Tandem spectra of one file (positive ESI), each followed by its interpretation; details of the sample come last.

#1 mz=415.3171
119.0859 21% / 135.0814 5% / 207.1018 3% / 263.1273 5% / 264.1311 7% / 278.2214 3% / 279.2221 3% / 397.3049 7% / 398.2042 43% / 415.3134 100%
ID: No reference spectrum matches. No formula scored well. Small ions: 135.0814 C9H11O+, 119.0859 C9H11+. RT = 71 s

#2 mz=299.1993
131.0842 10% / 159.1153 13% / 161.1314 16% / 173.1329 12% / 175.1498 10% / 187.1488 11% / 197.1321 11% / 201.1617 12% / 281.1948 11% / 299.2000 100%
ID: Ion formula C20H27O2+; adduct and structure open. RT = 82 s

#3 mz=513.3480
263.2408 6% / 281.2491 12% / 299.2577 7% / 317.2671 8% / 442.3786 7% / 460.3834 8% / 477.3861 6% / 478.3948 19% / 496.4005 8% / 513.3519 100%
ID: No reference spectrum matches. No formula scored well. RT = 77 s

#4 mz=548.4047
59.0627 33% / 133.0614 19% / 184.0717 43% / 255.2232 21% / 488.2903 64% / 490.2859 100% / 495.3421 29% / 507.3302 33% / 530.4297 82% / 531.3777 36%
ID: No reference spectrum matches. No formula scored well. RT = 93 s

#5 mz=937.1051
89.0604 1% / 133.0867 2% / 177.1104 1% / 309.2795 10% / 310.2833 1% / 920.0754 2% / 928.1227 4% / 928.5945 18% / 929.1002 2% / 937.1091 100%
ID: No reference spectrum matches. No formula scored well. Small ions: 133.0867 C6H13O3+, 89.0604 C4H9O2+. RT = 94 s

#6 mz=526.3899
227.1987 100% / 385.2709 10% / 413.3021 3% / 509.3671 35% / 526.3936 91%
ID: Tentative composition C26H56NO9+. The call may need more than this one scan. RT = 78 s

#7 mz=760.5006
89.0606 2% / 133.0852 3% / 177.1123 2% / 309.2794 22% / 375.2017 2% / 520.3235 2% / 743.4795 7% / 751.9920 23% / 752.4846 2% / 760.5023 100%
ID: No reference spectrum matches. No formula scored well. Neutral losses: NH3 to 743.4795. Small ions: 89.0606 C4H9O2+. RT = 106 s

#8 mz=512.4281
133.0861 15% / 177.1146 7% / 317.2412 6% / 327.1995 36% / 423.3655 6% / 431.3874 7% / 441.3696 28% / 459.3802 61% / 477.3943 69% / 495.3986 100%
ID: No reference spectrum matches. No formula scored well. Neutral losses: H2O + NH3 to 477.3943. RT = 90 s

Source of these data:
Source: Homo sapiens
Sample: clinical group: Coats disease
Dataset: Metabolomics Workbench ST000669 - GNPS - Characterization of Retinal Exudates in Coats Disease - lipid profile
